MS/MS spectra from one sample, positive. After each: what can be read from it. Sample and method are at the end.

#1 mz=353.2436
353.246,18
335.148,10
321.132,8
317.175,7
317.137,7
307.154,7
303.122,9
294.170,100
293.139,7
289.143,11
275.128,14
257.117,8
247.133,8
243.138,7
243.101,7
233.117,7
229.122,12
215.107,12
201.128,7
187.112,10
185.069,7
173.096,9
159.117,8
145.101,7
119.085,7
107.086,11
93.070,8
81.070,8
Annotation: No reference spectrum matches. Formula: undetermined. By mass alone: 159.117 C12H15+, 145.101 C11H13+, 119.085 C9H11+, 107.086 C8H11+, 93.070 C7H9+, 81.070 C6H9+. RT 6.8 min.

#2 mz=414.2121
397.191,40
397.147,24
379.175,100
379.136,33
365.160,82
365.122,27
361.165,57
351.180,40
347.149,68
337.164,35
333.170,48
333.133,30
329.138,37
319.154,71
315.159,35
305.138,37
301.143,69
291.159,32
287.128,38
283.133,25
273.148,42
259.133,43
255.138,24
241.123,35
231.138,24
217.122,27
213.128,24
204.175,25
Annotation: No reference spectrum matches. Formula: undetermined. RT 7.0 min.

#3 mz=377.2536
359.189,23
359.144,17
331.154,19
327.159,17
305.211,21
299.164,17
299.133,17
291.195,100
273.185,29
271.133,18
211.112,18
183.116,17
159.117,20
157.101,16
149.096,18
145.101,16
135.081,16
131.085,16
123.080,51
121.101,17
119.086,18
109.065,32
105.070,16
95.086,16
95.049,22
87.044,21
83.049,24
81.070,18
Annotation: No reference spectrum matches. Formula: undetermined. By mass alone: 159.117 C12H15+, 157.101 C12H13+, 149.096 C10H13O+, 145.101 C11H13+, 135.081 C9H11O+, 131.085 C10H11+, 123.080 C8H11O+, 121.101 C9H13+, 119.086 C9H11+, 109.065 C7H9O+, 105.070 C8H9+, 95.086 C7H11+, 95.049 C6H7O+, 87.044 C4H7O2+, 83.049 C5H7O+, 81.070 C6H9+. RT 6.9 min.

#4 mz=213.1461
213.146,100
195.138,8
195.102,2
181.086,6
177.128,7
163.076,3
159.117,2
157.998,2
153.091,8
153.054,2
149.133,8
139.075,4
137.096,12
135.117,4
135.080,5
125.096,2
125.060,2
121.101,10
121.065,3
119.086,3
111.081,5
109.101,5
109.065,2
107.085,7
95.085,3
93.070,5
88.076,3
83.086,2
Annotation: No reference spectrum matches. Formula: undetermined. By mass alone: 137.096 C9H13O+. RT 6.7 min.

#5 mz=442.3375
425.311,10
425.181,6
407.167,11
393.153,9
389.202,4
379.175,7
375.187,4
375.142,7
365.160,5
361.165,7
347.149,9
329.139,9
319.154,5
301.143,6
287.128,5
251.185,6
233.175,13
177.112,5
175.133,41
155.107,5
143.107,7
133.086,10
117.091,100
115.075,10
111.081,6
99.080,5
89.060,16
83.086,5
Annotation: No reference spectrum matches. Formula: undetermined. By mass alone: 155.107 C9H15O2+, 143.107 C8H15O2+, 133.086 C6H13O3+, 117.091 C6H13O2+, 115.075 C6H11O2+, 111.081 C7H11O+, 89.060 C4H9O2+. Commonly read as 89.060 (polyethylene glycol unit), though other structures fit. RT 7.0 min.

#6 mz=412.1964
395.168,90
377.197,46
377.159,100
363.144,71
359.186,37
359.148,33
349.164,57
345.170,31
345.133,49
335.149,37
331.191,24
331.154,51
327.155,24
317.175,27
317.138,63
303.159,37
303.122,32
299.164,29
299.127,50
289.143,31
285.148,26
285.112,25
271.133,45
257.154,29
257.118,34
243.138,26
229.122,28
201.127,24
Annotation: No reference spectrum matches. Formula: undetermined. RT 6.9 min.

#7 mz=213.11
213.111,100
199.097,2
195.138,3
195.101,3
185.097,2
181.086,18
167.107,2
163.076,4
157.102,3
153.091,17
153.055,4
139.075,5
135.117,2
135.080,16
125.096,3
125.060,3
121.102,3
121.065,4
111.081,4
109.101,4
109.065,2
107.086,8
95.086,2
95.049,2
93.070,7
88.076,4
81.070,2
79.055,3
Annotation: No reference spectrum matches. Formula: undetermined. By mass alone: 153.055 C8H9O3+, 88.076 C4H10NO+. RT 6.9 min.

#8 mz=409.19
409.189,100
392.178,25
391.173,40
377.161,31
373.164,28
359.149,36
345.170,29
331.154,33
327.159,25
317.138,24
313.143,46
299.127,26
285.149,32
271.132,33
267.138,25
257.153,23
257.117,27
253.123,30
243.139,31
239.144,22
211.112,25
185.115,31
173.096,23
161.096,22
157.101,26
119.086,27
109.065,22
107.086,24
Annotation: Reads as calcium adduct ion (CaC17H36NO5Cl+). RT 6.7 min.

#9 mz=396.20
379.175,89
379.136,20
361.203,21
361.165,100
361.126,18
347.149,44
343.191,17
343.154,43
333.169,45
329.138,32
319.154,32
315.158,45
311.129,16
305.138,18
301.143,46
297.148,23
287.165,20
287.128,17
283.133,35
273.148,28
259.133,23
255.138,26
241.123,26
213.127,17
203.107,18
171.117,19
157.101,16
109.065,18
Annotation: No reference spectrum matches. Formula: undetermined. By mass alone: 171.117 C13H15+, 157.101 C12H13+, 109.065 C7H9O+. RT 7.0 min.

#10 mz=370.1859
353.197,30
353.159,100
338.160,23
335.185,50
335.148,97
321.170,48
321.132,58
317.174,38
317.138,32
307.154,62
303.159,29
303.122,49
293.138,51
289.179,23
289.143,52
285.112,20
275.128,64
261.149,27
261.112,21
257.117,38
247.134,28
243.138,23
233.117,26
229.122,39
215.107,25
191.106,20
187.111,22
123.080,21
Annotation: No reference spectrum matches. Formula: undetermined. By mass alone: 123.080 C8H11O+. RT 6.8 min.

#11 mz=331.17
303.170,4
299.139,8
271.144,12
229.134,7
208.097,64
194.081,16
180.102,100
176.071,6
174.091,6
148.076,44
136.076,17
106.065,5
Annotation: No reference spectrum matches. Formula: undetermined. By mass alone: 136.076 C8H10NO+, 106.065 C7H8N+. Commonly read as 136.076 (tyrosine immonium), though other structures fit. RT 6.9 min.

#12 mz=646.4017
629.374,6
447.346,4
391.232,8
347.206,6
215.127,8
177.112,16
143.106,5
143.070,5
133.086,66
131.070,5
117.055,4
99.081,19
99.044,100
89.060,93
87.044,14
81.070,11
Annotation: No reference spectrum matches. Formula: undetermined. By mass alone: 143.070 C7H11O3+, 133.086 C6H13O3+, 99.081 C6H11O+, 99.044 C5H7O2+, 89.060 C4H9O2+, 87.044 C4H7O2+, 81.070 C6H9+. Commonly read as 133.086 (polyethylene glycol unit), 89.060 (polyethylene glycol unit), though other structures fit. RT 6.8 min.

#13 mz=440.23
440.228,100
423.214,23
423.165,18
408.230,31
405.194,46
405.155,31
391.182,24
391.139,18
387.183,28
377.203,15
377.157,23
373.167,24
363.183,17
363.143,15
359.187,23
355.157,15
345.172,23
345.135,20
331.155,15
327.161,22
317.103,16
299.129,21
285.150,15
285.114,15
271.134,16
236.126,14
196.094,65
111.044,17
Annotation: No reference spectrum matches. Formula: undetermined. By mass alone: 111.044 C6H7O2+. RT 6.8 min.

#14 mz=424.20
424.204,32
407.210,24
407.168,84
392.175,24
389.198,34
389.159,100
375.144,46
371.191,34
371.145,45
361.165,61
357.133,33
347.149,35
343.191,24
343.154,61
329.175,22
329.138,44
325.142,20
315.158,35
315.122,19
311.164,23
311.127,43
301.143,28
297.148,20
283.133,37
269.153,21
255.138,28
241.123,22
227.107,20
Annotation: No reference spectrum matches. Formula: undetermined. RT 6.7 min.

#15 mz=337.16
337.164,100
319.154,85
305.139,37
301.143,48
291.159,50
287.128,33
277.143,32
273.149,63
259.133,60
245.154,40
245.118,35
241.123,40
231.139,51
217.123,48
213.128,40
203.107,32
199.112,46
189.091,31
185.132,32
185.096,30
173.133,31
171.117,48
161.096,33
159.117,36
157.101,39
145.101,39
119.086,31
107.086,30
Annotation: Reads as calcium adduct ion (CaC13H31NO4S+). RT 6.7 min.

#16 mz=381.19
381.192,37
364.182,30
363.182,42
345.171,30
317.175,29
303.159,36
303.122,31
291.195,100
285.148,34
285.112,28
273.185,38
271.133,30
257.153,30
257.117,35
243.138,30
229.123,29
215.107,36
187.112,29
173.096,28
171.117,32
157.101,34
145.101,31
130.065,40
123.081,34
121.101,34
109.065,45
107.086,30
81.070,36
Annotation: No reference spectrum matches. Formula: undetermined. By mass alone: 171.117 C13H15+, 157.101 C12H13+, 145.101 C11H13+, 130.065 C9H8N+, 123.081 C8H11O+, 121.101 C9H13+, 109.065 C7H9O+, 107.086 C8H11+, 81.070 C6H9+. Commonly read as 130.065 (indole methylene), though other structures fit. RT 6.7 min.

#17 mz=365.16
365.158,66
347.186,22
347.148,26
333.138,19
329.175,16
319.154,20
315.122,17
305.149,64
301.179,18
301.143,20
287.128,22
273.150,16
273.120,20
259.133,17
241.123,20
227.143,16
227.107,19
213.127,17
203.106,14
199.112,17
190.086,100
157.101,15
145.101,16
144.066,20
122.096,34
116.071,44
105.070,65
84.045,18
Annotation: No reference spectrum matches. Formula: undetermined. By mass alone: 157.101 C12H13+, 145.101 C11H13+, 144.066 C6H10NO3+, 122.096 C8H12N+, 116.071 C5H10NO2+, 105.070 C8H9+, 84.045 C4H6NO+. Commonly read as 84.045 (glutamate or glutamine fragment), though other structures fit. RT 6.8 min.

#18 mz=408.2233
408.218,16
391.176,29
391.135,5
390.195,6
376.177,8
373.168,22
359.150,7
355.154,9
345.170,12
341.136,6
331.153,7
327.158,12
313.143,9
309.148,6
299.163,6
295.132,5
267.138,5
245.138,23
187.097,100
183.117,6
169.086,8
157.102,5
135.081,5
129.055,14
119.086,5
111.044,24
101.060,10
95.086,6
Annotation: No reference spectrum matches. Formula: undetermined. By mass alone: 157.102 C12H13+, 129.055 C6H9O3+, 119.086 C9H11+, 111.044 C6H7O2+, 101.060 C5H9O2+, 95.086 C7H11+. RT 6.7 min.

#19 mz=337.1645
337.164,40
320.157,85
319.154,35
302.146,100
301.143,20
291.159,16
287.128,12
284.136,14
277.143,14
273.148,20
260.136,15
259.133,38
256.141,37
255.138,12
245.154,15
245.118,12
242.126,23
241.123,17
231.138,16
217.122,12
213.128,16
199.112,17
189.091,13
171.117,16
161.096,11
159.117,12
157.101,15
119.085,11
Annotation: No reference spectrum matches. Formula: undetermined. By mass alone: 171.117 C13H15+, 159.117 C12H15+, 157.101 C12H13+, 119.085 C9H11+. RT 7.0 min.

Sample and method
Source given for the study: environmental samples
Acquired on: Q Exactive
Study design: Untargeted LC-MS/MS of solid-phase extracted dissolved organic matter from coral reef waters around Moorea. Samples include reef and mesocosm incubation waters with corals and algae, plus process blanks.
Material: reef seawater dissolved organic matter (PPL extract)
Setting: coral reef, Moorea
Extract: solid-phase extraction (PPL)
Title: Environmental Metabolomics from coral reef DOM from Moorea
